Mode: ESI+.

add_spectrum(id="F1", parent_mz=260.1129, precursor_charge="1+", peak_list=[(244.1326, 38), (244.1173, 37), (244.0955, 35), (218.1168, 29), (216.1013, 41), (196.0599, 50, "C9H10NO4+ loss of C2H8O2"), (144.0650, 100, "C6H10NO3+"), (128.0702, 36, "C6H10NO2+"), (126.0545, 53, "C6H8NO2+"), (111.0436, 26, "C6H7O2+"), (98.0596, 36, "C5H8NO+"), (96.0439, 32, "C5H6NO+"), (84.0440, 34, "C4H6NO+"), (83.0487, 34, "C5H7O+")])
-> Ion formula probably C11H18NO6+. (p = 0.75). Observed at 1.6 min.

add_spectrum(id="F2", parent_mz=242.0999, precursor_charge="1+", peak_list=[(242.1004, 100, "precursor"), (224.1646, 7), (224.1279, 11), (196.1331, 5), (194.1174, 6), (182.1174, 10), (182.0810, 6, "C9H12NO3+ loss of H5NaO2"), (168.1017, 6, "C9H14NO2+ loss of H3NaO3"), (164.1069, 7), (150.0912, 10, "C9H12NO+ loss of H5NaO4"), (142.0860, 8, "C7H12NO2+"), (114.0660, 5), (84.0805, 6, "C5H10N+"), (70.0649, 7, "C4H8N+")])
-> C9H17NNaO5+; most likely C9H17NO5 as [M+Na]+. No structure assigned. Class: Organooxygen compounds. This ion alone may not settle the call. (p = 0.93). Observed at 1.8 min.

add_spectrum(id="F3", parent_mz=183.1203, precursor_charge="1+", peak_list=[(183.1202, 100, "precursor"), (127.0575, 95, "C7H11S+ loss of C4H8"), (113.9635, 14), (113.0418, 7, "C6H9S+ loss of C5H10"), (107.0854, 5, "C8H11+ loss of C3H8S"), (101.0417, 18, "C5H9S+ loss of C6H10"), (95.0853, 8, "C7H11+ loss of C4H8S"), (95.0489, 6), (93.0697, 24, "C7H9+ loss of C4H10S"), (87.0261, 59, "C4H7S+ loss of C7H12"), (81.0697, 21, "C6H9+"), (79.0540, 6, "C6H7+"), (69.0697, 6, "C5H9+"), (67.0540, 9, "C5H7+")])
-> Ion formula probably C11H19S+. (p = 0.76). Observed at 2.2 min.

add_spectrum(id="F4", parent_mz=325.1395, precursor_charge="1+", peak_list=[(325.1386, 100, "precursor"), (308.1116, 4, "C15H18NO6+ loss of NH3"), (307.1649, 4), (307.1278, 28, "C15H19N2O5+ loss of H2O"), (307.0914, 9), (290.1013, 3, "C15H16NO5+ loss of H2O + NH3"), (289.1173, 8, "C15H17N2O4+ loss of 2 H2O"), (279.1328, 8, "C14H19N2O4+ loss of CH2O2"), (279.0967, 4, "C13H15N2O5+ loss of C2H6O"), (263.1384, 5, "C14H19N2O3+ loss of CH2O3"), (247.1066, 4, "C13H15N2O3+ loss of C2H6O3"), (193.0963, 4, "C10H13N2O2+"), (140.0700, 3, "C7H10NO2+"), (136.0752, 4, "C8H10NO+")])
-> C15H21N2O6+; most likely C15H20N2O6 as [M+H]+. No structure assigned. (p = 0.77). Observed at 1.8 min.

add_spectrum(id="F5", parent_mz=233.1496, precursor_charge="1+", peak_list=[(233.1495, 9, "precursor"), (215.1177, 6), (205.0856, 5), (187.1117, 6), (187.0751, 6), (173.1283, 31, "C8H17N2O2+ loss of C2H4O2"), (173.0958, 6), (159.0803, 8), (146.1174, 86, "C7H16NO2+ loss of C3H5NO2"), (145.1010, 6), (145.0646, 5), (131.0854, 5), (86.0962, 100, "C5H12N+"), (60.0442, 50, "C2H6NO+")])
-> C10H21N2O4+; most likely C10H20N2O4 as [M+H]+. No structure assigned. Class: Carboxylic acids and derivatives. A better scan would help confirm this. (p = 0.70). Observed at 2.9 min.

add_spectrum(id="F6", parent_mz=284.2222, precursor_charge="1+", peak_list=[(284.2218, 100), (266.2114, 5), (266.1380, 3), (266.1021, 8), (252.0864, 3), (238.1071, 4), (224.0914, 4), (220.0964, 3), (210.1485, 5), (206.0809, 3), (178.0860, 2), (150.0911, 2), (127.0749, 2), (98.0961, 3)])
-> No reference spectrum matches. No formula scored well. Losses from the precursor: H2O to 266.2114. By mass alone: 127.0749 C7H11O2+, 98.0961 C6H12N+. Observed at 3.0 min.

add_spectrum(id="F7", parent_mz=337.1395, precursor_charge="1+", peak_list=[(337.1399, 100, "precursor"), (320.1133, 4, "C16H18NO6+ loss of NH3"), (319.1653, 10), (319.1287, 25, "C16H19N2O5+ loss of H2O"), (319.0926, 7), (301.1182, 7, "C16H17N2O4+ loss of 2 H2O"), (291.1344, 4, "C15H19N2O4+ loss of CH2O2"), (291.0975, 4, "C14H15N2O5+ loss of C2H6O"), (287.1025, 4, "C15H15N2O4+ loss of CH6O2"), (275.1387, 3, "C15H19N2O3+ loss of CH2O3"), (273.1234, 3, "C15H17N2O3+ loss of CH2O2 + H2O"), (241.0969, 4, "C14H13N2O2+ loss of C2H8O4"), (205.0972, 4, "C11H13N2O2+"), (84.0440, 4, "C4H6NO+")])
-> C16H21N2O6+; most likely C16H20N2O6 as [M+H]+. No structure assigned. (p = 0.75). Observed at 1.8 min.

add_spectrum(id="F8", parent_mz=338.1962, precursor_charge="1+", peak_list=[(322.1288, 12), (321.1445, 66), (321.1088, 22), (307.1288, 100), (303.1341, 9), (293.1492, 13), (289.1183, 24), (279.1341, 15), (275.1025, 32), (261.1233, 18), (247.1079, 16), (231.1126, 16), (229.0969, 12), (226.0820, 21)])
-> Ion formula probably C18H28NO5+. This ion alone may not settle the call. Some main peaks are unassigned, so the spectrum may be mixed. Observed at 2.7 min.

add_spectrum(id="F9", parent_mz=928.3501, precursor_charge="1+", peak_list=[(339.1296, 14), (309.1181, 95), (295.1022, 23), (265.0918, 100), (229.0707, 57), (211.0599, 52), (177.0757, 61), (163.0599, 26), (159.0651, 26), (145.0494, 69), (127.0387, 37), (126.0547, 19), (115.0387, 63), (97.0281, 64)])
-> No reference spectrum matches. No formula scored well. By mass alone: 163.0599 C6H11O5+, 159.0651 C7H11O4+, 145.0494 C6H9O4+, 127.0387 C6H7O3+, 126.0547 C6H8NO2+, 115.0387 C5H7O3+, 97.0281 C5H5O2+. Possible markers: 163.0599 (hexose oxonium). Observed at 1.6 min.

add_spectrum(id="F10", parent_mz=307.1288, precursor_charge="1+", peak_list=[(307.1290, 100, "precursor"), (289.1547, 5), (289.1182, 39, "C15H17N2O4+ loss of H2O"), (271.1075, 3, "C15H15N2O3+ loss of 2 H2O"), (263.1387, 3, "C14H19N2O3+ loss of CO2"), (261.1233, 9, "C14H17N2O3+ loss of CH2O2"), (257.1129, 3, "C11H17N2O5+ loss of C4H2"), (247.1076, 3, "C13H15N2O3+ loss of C2H4O2"), (245.1283, 5, "C14H17N2O2+ loss of CH2O3"), (243.1128, 4, "C14H15N2O2+ loss of CH2O2 + H2O"), (202.9385, 3), (152.0704, 3, "C8H10NO2+"), (110.0599, 5, "C6H8NO+"), (59.0602, 12, "C2H7N2+")])
-> Composition C15H19N2O5+; not identified further. A better scan would help confirm this. (p = 0.96). Observed at 1.7 min.

add_spectrum(id="F11", parent_mz=215.0890, precursor_charge="1+", peak_list=[(123.0802, 100, "C8H11O+ loss of H5NaO4"), (116.0703, 3), (114.0547, 3), (95.0489, 2), (93.0099, 29), (86.0962, 6), (72.0805, 3), (70.0649, 7), (58.0650, 3), (57.0334, 4)])
-> Ion formula probably C8H16NaO5+. This spectrum alone may not be enough to confirm it. (p = 0.74). Observed at 1.6 min.

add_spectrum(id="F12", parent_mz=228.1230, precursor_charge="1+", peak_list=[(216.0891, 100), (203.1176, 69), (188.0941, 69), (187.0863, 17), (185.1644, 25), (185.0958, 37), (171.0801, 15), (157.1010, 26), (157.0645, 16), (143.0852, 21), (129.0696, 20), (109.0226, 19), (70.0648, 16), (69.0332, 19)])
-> Composition C11H18NO4+; not identified further. This ion alone may not settle the call. Some main peaks are unassigned, so the spectrum may be mixed. Observed at 2.6 min.

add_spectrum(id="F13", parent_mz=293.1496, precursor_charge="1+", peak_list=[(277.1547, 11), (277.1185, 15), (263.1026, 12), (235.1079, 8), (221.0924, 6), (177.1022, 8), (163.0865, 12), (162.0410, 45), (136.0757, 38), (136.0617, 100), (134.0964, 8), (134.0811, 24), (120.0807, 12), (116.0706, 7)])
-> Composition C15H21N2O4+; not identified further. A better scan would help confirm this. Observed at 2.9 min.

add_spectrum(id="F14", parent_mz=204.0866, precursor_charge="1+", peak_list=[(204.0867, 14, "precursor"), (168.1018, 28), (144.0654, 51, "C6H10NO3+ loss of C2H4O2"), (140.1068, 16), (138.0548, 85, "C7H8NO2+ loss of CH6O3"), (136.0756, 16), (126.0548, 99, "C6H8NO2+ loss of C2H6O3"), (98.0598, 29, "C5H8NO+"), (97.0645, 27, "C6H9O+"), (97.0281, 13, "C5H5O2+"), (96.0441, 25, "C5H6NO+"), (84.0441, 100, "C4H6NO+"), (60.0442, 13, "C2H6NO+"), (55.0541, 18, "C4H7+")])
-> Likely N-acetylglucosamine, CC(=O)NC1C(O)OC(CO)C(O)C1O or a close isomer (C8H15NO6, [M+H-H2O]+). Class: Organooxygen compounds. (p = 0.75). Observed at 1.3 min.
Ranked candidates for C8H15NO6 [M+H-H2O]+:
N-acetylglucosamine, CC(=O)NC1C(O)OC(CO)C(O)C1O, p=0.44
N-Acetyl-D-Mannosamine, CC(=O)NC(C=O)C(O)C(O)C(O)CO, p=0.05
other, p=0.51

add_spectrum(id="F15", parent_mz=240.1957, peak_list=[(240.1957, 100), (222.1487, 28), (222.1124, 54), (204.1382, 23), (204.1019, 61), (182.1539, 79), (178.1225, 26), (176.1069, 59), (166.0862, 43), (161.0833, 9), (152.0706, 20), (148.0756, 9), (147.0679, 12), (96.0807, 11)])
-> C14H26NO2+; most likely C14H25NO2 as [M+H]+. No structure assigned. Observed at 2.2 min.

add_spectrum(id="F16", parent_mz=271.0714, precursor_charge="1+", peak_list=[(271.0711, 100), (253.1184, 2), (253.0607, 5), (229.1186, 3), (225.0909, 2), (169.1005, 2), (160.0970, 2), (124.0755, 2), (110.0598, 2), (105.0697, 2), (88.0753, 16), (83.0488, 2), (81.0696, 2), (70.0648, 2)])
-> Ion formula probably C14H11N2O4+. Observed at 2.5 min.

add_spectrum(id="F17", parent_mz=293.1133, precursor_charge="1+", peak_list=[(293.1120, 100, "precursor"), (275.1744, 6), (275.1377, 13), (275.1013, 25, "C14H15N2O4+ loss of H2O"), (249.1221, 27, "C13H17N2O3+ loss of CO2"), (247.1066, 7, "C13H15N2O3+ loss of CH2O2"), (231.1116, 15, "C13H15N2O2+ loss of CH2O3"), (230.1164, 5), (203.1169, 6, "C12H15N2O+ loss of C2H2O4"), (177.0901, 7, "C11H13O2+"), (135.0798, 9, "C9H11O+"), (85.0278, 5, "C4H5O2+"), (70.0647, 4, "C4H8N+"), (69.0330, 6, "C4H5O+")])
-> C14H17N2O5+; most likely C14H16N2O5 as [M+H]+. No structure assigned. (p = 0.86). Observed at 1.6 min.

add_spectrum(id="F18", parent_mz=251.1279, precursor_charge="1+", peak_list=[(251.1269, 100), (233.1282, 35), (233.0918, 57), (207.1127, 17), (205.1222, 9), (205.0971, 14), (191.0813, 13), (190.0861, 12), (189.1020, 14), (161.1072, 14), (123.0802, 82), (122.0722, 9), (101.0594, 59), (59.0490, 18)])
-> C14H19O4+; most likely C14H18O4 as [M+H]+. No structure assigned. Observed at 1.7 min.

add_spectrum(id="F19", parent_mz=293.1497, precursor_charge="1+", peak_list=[(276.1595, 23), (276.1437, 35), (276.1230, 43, "C15H18NO4+ loss of NH3"), (276.0862, 18), (262.1287, 32), (248.1280, 21, "C14H18NO3+ loss of CH3NO"), (244.1178, 36), (201.0656, 100), (189.0655, 24, "C10H9N2O2+"), (164.0577, 30, "C8H8N2O2+•"), (124.0755, 20, "C7H10NO+"), (110.0597, 20, "C6H8NO+"), (88.0390, 23, "C3H6NO2+"), (85.0281, 25, "C4H5O2+")])
-> Ion formula probably C15H21N2O4+. This spectrum alone may not be enough to confirm it. (p = 0.67). Observed at 1.7 min.

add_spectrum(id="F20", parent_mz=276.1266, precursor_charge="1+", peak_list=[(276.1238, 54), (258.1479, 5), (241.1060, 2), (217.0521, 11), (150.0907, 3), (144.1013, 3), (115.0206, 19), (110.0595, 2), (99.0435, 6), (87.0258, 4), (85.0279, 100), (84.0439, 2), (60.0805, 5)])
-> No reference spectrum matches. Formula candidates: C12H22NO4S+ (86% of fragment height). The first would be C12H21NO4S as [M+H]+. Assuming C12H22NO4S+: fragment formulas: 217.0521 C9H13O4S+, 115.0206 C5H7OS+, 99.0435 C5H7O2+, 87.0258 C4H7S+, 85.0279 C4H5O2+, 60.0805 C3H10N+. Losses from the precursor: C3H9N to 217.0521. Observed at 2.2 min.

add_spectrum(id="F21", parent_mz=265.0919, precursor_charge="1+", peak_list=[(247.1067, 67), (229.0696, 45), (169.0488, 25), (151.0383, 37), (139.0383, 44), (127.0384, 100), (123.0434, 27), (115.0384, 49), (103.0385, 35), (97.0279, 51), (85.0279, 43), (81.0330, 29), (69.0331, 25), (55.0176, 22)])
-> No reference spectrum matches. No formula scored well. Losses from the precursor: 2 H2O to 229.0696, C6H10O5 to 103.0385, C6H12O6 to 85.0279. By mass alone: 127.0384 C6H7O3+, 115.0384 C5H7O3+, 103.0385 C4H7O3+, 97.0279 C5H5O2+, 85.0279 C4H5O2+, 81.0330 C5H5O+, 69.0331 C4H5O+, 55.0176 C3H3O+. Observed at 1.4 min.

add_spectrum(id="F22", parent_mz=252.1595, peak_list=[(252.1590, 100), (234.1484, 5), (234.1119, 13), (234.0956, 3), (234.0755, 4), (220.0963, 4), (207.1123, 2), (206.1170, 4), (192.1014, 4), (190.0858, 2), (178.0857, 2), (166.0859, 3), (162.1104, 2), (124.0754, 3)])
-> Ion formula probably C14H22NO3+. Observed at 1.7 min.

add_spectrum(id="F23", parent_mz=236.1281, precursor_charge="1+", peak_list=[(236.1277, 100, "precursor"), (218.1173, 12, "C13H16NO2+ loss of H2O"), (218.0808, 8), (200.1067, 4, "C13H14NO+ loss of 2 H2O"), (190.1223, 4, "C12H16NO+ loss of CH2O2"), (190.0860, 5, "C11H12NO2+ loss of C2H6O"), (176.1067, 5, "C11H14NO+ loss of C2H4O2"), (176.0703, 5, "C10H10NO2+ loss of C3H8O"), (162.0912, 4, "C10H12NO+ loss of C3H6O2"), (148.0753, 4, "C9H10NO+ loss of C4H8O2"), (133.0048, 8), (130.0860, 4, "C6H12NO2+"), (126.0546, 6, "C6H8NO2+"), (121.0757, 16)])
-> Ion formula probably C13H18NO3+. (p = 0.89). Observed at 2.2 min.

add_spectrum(id="F24", parent_mz=439.1924, precursor_charge="1+", peak_list=[(439.1935, 100, "precursor"), (421.1626, 5), (421.1249, 13), (407.1672, 18), (403.1141, 7), (393.1297, 5), (293.1347, 13, "C11H21N2O7+"), (275.1241, 11, "C11H19N2O6+"), (204.0865, 5, "C8H14NO5+"), (138.0550, 5, "C7H8NO2+"), (126.0548, 9, "C6H8NO2+"), (104.0705, 5, "C4H10NO2+"), (84.0442, 6, "C4H6NO+"), (71.0126, 5, "C3H3O2+")])
-> Ion formula probably C17H31N2O11+. (p = 0.51). Observed at 1.7 min.

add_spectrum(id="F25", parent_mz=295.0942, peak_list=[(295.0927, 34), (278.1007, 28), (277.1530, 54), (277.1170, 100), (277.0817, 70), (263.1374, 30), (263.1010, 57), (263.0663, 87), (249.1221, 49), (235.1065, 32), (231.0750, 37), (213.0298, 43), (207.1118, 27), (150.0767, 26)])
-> Reads as calcium adduct ion (CaC10H20N2O4Na+). (p = 0.51). Observed at 2.7 min.

add_spectrum(id="F26", parent_mz=320.1494, peak_list=[(320.1477, 100, "precursor"), (303.1322, 3), (302.1737, 5), (302.1377, 5, "C17H20NO4+ loss of H2O"), (302.1188, 3), (302.1007, 3), (274.1426, 2, "C16H20NO3+ loss of CH2O2"), (274.1058, 2), (258.1475, 5, "C16H20NO2+ loss of CH2O3"), (246.1477, 3, "C15H20NO2+ loss of C2H2O3"), (230.1527, 7, "C15H20NO+ loss of C2H2O4"), (206.0486, 5), (118.0856, 3, "C5H12NO2+"), (74.0595, 3, "C3H8NO+")])
-> C17H22NO5+; most likely C17H21NO5 as [M+H]+. No structure assigned. (p = 0.83). Observed at 2.3 min.
Ranked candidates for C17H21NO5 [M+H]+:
C=C1CC(C2CCC3N2C(=O)CCC32CC(C)C(=O)O2)OC1=O, p=0.19
COC1=C(C)C(=O)OC12C(=O)CC1CCCCN3C(=O)CCC132, p=0.08
other, p=0.73

add_spectrum(id="F27", parent_mz=312.1806, precursor_charge="1+", peak_list=[(312.1797, 100, "precursor"), (294.1696, 5, "C16H24NO4+ loss of H2O"), (294.1326, 7), (294.0962, 6), (266.1379, 5, "C14H20NO4+ loss of C2H6O"), (252.1588, 4, "C14H22NO3+ loss of C2H4O2"), (248.1272, 3, "C14H18NO3+ loss of C2H8O2"), (248.0907, 3), (238.1430, 6, "C13H20NO3+ loss of C3H6O2"), (238.1067, 4, "C12H16NO4+ loss of C4H10O"), (220.0962, 2), (203.1060, 6, "C13H15O2+"), (175.1111, 4, "C12H15O+"), (74.0232, 6, "C2H4NO2+")])
-> Composition C16H26NO5+; not identified further. This ion alone may not settle the call. (p = 0.96). Observed at 2.3 min.

add_spectrum(id="F28", parent_mz=264.1595, peak_list=[(264.1587, 100, "precursor"), (246.1481, 6, "C15H20NO2+ loss of H2O"), (246.1116, 9), (232.1156, 5), (232.0961, 4), (220.1323, 4, "C13H18NO2+ loss of C2H4O"), (218.1168, 6, "C13H16NO2+ loss of C2H6O"), (204.1013, 7, "C12H14NO2+ loss of C3H8O"), (190.1220, 11, "C12H16NO+ loss of C3H6O2"), (186.0908, 3, "C12H12NO+ loss of C3H10O2"), (176.0700, 4, "C10H10NO2+ loss of C5H12O"), (175.0859, 4), (158.0595, 4), (132.0803, 7, "C9H10N+")])
-> C15H22NO3+; most likely C15H21NO3 as [M+H]+. No structure assigned. (p = 0.78). Observed at 2.3 min.

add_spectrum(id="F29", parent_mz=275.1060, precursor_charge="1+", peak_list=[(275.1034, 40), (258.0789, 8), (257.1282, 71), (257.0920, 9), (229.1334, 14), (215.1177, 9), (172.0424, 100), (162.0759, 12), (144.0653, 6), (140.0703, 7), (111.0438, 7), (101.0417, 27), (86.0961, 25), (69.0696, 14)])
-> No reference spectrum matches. No formula scored well. By mass alone: 162.0759 C6H12NO4+, 144.0653 C6H10NO3+, 140.0703 C7H10NO2+, 111.0438 C6H7O2+, 86.0961 C5H12N+, 69.0696 C5H9+. Possible markers: 86.0961 (leucine or isoleucine immonium). Observed at 2.4 min.

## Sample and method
Instrument: Orbitrap Fusion Lumos
Method: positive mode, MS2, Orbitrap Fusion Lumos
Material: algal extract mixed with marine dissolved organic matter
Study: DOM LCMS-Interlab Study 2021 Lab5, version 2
